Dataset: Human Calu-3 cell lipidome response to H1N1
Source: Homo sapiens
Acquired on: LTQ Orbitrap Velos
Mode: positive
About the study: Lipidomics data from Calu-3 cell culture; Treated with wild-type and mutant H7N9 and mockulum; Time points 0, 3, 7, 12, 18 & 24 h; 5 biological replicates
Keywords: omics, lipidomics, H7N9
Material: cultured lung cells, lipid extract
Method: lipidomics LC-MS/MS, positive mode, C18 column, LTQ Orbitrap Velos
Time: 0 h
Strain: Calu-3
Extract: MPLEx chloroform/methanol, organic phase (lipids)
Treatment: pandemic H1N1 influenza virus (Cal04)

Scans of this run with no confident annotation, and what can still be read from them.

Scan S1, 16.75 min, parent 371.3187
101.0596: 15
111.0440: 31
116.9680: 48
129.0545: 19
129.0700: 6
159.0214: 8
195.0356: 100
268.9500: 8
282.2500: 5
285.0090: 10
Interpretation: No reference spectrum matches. No formula scored well. By mass alone: 129.0700 C10H9+, 129.0545 C6H9O3+, 111.0440 C6H7O2+, 101.0596 C5H9O2+.

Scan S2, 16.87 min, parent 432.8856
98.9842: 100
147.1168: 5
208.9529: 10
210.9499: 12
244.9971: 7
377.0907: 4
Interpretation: Reads as inorganic or metal-containing ion. Estimated probability 0.80.

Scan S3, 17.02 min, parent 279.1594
95.0858: 43 (C7H11+)
109.1012: 33 (C8H13+)
121.1017: 18 (C9H13+)
123.1166: 16 (C9H15+)
135.1163: 12 (C10H15+)
149.0232: 100 (C8H5O3+)
201.0465: 60
219.0564: 42
220.9162: 22
238.9279: 18
Interpretation: C16H23O4+; most likely C16H22O4 as [M+H]+. No structure assigned. Class: Benzene and substituted derivatives. A better scan would help confirm this. Estimated probability 0.93.
Chance of each structure for C16H22O4 [M+H]+: Dibutyl phthalate, CCCCOC(=O)c1ccccc1C(=O)OCCCC: 30%; Diisobutyl phthalate, CC(C)COC(=O)c1ccccc1C(=O)OCC(C)C: 4%; Octyl hydrogen phthalate, CCCCCCCCOC(=O)c1ccccc1C(=O)O: 3%; other: 63%

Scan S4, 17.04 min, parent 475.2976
93.9637: 5
107.1182: 5
155.9321: 6
237.8076: 6
307.1099: 39 (C16H20O4P+)
363.1722: 100 (C20H28O4P+)
462.4938: 6
Interpretation: Tentatively CC(C)(C)CC(C)(C)c1ccc(OP(=O)(O)Oc2ccc(C(C)(C)CC(C)(C)C)cc2)cc1 (C28H43O4P, [M+H]+). Class: Organic phosphoric acids and derivatives. Estimated probability 0.54.
Chance of each structure for C28H43O4P [M+H]+: CC(C)(C)CC(C)(C)c1ccc(OP(=O)(O)Oc2ccc(C(C)(C)CC(C)(C)C)cc2)cc1: 54%; other: 46%

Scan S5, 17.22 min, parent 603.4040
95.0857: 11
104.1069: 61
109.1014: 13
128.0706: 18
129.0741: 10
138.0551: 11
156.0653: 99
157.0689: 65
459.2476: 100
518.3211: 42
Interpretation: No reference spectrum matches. No formula scored well. By mass alone: 156.0653 C7H10NO3+, 138.0551 C7H8NO2+, 128.0706 C6H10NO2+, 109.1014 C8H13+, 104.1069 C5H14NO+, 95.0857 C7H11+. Often a marker: 104.1069 (choline); isomers are possible.

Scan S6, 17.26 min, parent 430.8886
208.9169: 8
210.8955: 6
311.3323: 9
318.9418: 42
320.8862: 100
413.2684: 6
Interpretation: Reads as inorganic or metal-containing ion. Estimated probability 0.65.

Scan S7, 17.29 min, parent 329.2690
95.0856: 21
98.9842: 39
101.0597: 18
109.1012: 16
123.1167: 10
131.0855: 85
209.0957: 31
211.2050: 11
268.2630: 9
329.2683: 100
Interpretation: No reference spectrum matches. No formula scored well. By mass alone: 123.1167 C9H15+, 109.1012 C8H13+, 101.0597 C5H9O2+, 95.0856 C7H11+.

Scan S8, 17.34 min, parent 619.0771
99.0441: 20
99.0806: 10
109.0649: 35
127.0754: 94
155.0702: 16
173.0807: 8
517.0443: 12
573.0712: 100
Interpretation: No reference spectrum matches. Ranked ion formulas (unconfirmed): C23H23O20+ 0.79; C23H28BrN2O13+ 0.10. If right, neutral C23H22O20, [M+H]+. Assuming C23H23O20+: main product ions: 573.0712 C22H21O18+, 517.0443 C19H17O17+, 173.0807 C8H13O4+, 155.0702 C8H11O3+, 127.0754 C7H11O2+, 109.0649 C7H9O+, 99.0806 C6H11O+, 99.0441 C5H7O2+. Losses from the precursor: CH2O2 to 573.0712.

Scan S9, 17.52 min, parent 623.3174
176.9921: 13 (C3H7NaO5P+)
203.0523: 13 (C6H12NaO6+)
265.0081: 39 (C6H11NaO8P+)
283.0186: 85 (C6H13NaO9P+)
341.3049: 65 (C21H41O3+)
357.0559: 9 (C9H19NaO11P+)
443.2527: 74 (C21H41NaO6P+)
461.2636: 27 (C21H43NaO7P+)
605.3063: 9 (C27H51NaO11P+ (loss of H2O))
623.3156: 100 (C27H53NaO12P+ precursor)
Interpretation: A weak lead: LPI 18:0, C27H53O12P, [M+Na]+. Estimated probability 0.53.

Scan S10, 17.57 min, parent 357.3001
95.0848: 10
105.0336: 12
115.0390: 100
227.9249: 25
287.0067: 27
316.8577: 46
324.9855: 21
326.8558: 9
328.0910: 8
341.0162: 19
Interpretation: C21H41O4+; most likely C21H40O4 as [M+H]+. No structure assigned.

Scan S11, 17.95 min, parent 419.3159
109.0649: 74 (C7H9O+)
110.0724: 20
113.0962: 15 (C7H13O+)
141.0909: 100 (C8H13O2+)
149.0232: 65 (C8H5O3+)
159.0468: 24
163.0157: 14
187.0422: 83
201.1669: 29
387.2557: 71
Interpretation: C26H43O4+; most likely C26H42O4 as [M+H]+. No structure assigned. A better scan would help confirm this. Estimated probability 0.75.
Chance of each structure for C26H42O4 [M+H]+: Diisononyl phthalate, CC(C)CCCCCCOC(=O)c1ccccc1C(=O)OCCCCCCC(C)C: 11%; Octyl decyl phthalate, CCCCCCCCCCOC(=O)c1ccccc1C(=O)OCCCCCCCC: 3%; other: 86%

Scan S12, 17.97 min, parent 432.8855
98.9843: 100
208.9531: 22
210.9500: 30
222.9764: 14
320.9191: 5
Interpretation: Reads as inorganic or metal-containing ion. Estimated probability 0.80.

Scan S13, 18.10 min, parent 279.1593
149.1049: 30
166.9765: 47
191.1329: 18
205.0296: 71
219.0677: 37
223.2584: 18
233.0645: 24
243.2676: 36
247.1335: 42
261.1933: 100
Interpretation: The ion is C16H23O4+. A better scan would help confirm this. Much of the strong signal is not assigned to this ion.

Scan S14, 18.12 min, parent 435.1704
98.9843: 21 (H4O4P+)
117.0100: 6
165.0310: 18 (C5H10O4P+)
183.0415: 62
210.9500: 6
224.9787: 55
229.0022: 100 (C5H11O6P2+)
379.1068: 14 (C15H25O7P2+ (loss of C4H8))
433.1612: 13
435.1751: 45
Interpretation: C19H33O7P2+; most likely C19H32O7P2 as [M+H]+. No structure assigned. A better scan would help confirm this. Estimated probability 0.72.
Chance of each structure for C19H32O7P2 [M+H]+: CC(C)(C)c1ccc(OP2OCC(CO)(COP(O)O)CO2)c(C(C)(C)C)c1 (in silico): 13%; other: 87%

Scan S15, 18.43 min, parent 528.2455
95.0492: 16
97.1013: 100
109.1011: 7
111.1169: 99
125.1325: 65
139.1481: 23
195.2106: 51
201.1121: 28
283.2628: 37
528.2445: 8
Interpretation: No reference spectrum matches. Ranked ion formulas (unconfirmed): C25H38NO11+ 0.37. By mass alone: 139.1481 C10H19+, 125.1325 C9H17+, 111.1169 C8H15+, 109.1011 C8H13+, 97.1013 C7H13+, 95.0492 C6H7O+.

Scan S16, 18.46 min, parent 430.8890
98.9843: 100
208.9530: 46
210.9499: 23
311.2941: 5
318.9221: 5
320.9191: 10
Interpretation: Reads as inorganic or metal-containing ion. Estimated probability 0.80.

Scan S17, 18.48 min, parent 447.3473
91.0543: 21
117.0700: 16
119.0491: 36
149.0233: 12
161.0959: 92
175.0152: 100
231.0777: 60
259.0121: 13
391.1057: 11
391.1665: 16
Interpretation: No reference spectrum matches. No formula scored well. By mass alone: 117.0700 C9H9+, 91.0543 C7H7+. Often a marker: 91.0543 (benzyl or tropylium); isomers are possible.

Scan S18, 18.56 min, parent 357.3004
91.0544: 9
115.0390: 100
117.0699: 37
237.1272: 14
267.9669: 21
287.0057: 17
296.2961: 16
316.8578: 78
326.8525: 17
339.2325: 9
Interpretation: Best ion formula, uncertain: C21H41O4+.

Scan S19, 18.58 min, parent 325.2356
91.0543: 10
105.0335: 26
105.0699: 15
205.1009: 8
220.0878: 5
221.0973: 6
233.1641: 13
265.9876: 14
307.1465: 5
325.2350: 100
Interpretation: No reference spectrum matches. No formula scored well. By mass alone: 105.0699 C8H9+, 91.0543 C7H7+. Often a marker: 91.0543 (benzyl or tropylium); isomers are possible.

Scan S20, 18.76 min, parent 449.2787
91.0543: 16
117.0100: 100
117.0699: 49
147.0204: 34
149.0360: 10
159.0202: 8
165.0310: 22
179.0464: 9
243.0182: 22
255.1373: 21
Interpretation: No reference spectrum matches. No formula scored well. By mass alone: 117.0699 C9H9+, 91.0543 C7H7+. Often a marker: 91.0543 (benzyl or tropylium); isomers are possible.

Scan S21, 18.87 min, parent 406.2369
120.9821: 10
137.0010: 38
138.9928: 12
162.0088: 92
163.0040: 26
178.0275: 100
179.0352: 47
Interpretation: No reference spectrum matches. Ranked ion formulas (unconfirmed): C18H36N3O5S+ 0.35.

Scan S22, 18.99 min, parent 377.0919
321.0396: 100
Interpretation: Reads as calcium adduct ion (CaC17H21O7+). A better scan would help confirm this. Estimated probability 0.77.

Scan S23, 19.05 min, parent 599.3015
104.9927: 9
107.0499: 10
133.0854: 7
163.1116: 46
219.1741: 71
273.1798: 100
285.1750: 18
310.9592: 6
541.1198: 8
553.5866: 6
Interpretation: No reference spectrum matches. No formula scored well. By mass alone: 163.1116 C11H15O+.

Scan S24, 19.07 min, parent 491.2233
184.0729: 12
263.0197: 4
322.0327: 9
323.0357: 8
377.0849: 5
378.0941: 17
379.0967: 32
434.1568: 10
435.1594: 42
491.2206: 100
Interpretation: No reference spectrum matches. Ranked ion formulas (unconfirmed): C21H35N2O11+ 0.13. Losses from the precursor: C4H8 to 435.1594.

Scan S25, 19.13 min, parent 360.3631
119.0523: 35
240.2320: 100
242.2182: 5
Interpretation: The ion is C25H46N+. A better scan would help confirm this.

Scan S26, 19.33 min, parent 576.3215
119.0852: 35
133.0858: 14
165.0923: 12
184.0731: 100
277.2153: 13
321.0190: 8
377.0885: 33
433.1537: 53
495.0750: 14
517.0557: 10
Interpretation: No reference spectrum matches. No formula scored well. By mass alone: 133.0858 C6H13O3+, 119.0852 C9H11+.

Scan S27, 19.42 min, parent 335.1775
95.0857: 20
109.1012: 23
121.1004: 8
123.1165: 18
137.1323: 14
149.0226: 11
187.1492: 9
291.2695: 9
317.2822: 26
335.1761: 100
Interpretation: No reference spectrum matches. No formula scored well. By mass alone: 137.1323 C10H17+, 123.1165 C9H15+, 109.1012 C8H13+, 95.0857 C7H11+.

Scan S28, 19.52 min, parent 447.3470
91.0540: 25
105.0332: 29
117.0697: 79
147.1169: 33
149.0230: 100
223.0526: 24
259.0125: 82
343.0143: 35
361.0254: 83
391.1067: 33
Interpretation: C28H47O4+; most likely C28H46O4 as [M+H]+. No structure assigned.

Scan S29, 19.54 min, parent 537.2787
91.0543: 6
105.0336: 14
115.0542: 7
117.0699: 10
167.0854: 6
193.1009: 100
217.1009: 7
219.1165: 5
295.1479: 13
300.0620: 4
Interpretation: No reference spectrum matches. No formula scored well. By mass alone: 117.0699 C9H9+, 115.0542 C9H7+, 91.0543 C7H7+.

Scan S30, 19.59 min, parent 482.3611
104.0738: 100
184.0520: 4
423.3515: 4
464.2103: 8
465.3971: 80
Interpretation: The ion is C24H53NO6P+. A better scan would help confirm this.

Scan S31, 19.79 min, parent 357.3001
115.0390: 100 (C5H7O3+)
133.0493: 5 (C5H9O4+)
266.2822: 6
269.8471: 4
287.0076: 18
296.2950: 43
322.0925: 4
339.2378: 5
Interpretation: C21H41O4+; most likely C21H40O4 as [M+H]+. No structure assigned. A better scan would help confirm this. Estimated probability 0.73.

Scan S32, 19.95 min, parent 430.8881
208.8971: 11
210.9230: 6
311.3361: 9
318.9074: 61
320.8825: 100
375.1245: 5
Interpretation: Reads as inorganic or metal-containing ion. A better scan would help confirm this. Estimated probability 0.78.

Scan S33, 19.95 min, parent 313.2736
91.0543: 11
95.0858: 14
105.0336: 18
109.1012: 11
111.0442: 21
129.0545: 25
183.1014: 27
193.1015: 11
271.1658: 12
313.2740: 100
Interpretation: The ion is C19H37O3+. A better scan would help confirm this.

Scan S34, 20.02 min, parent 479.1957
117.0099: 100
127.0153: 88 (C2H8O4P+)
147.0203: 57 (C5H8O3P+)
165.0311: 16 (C5H10O4P+)
179.0464: 45 (C6H12O4P+)
209.0567: 27 (C7H14O5P+)
243.0178: 31 (C6H13O6P2+)
273.0282: 84 (C7H15O7P2+)
353.1870: 16 (C19H30O4P+)
479.1954: 18 (C21H37O8P2+ precursor)
Interpretation: C21H37O8P2+; most likely C21H36O8P2 as [M+H]+. No structure assigned. Estimated probability 0.80.
Chance of each structure for C21H36O8P2 [M+H]+: COP(=O)(OC)OCC1(CO)COP(Oc2ccc(C(C)(C)C)cc2C(C)(C)C)OC1 (in silico): 13%; other: 87%
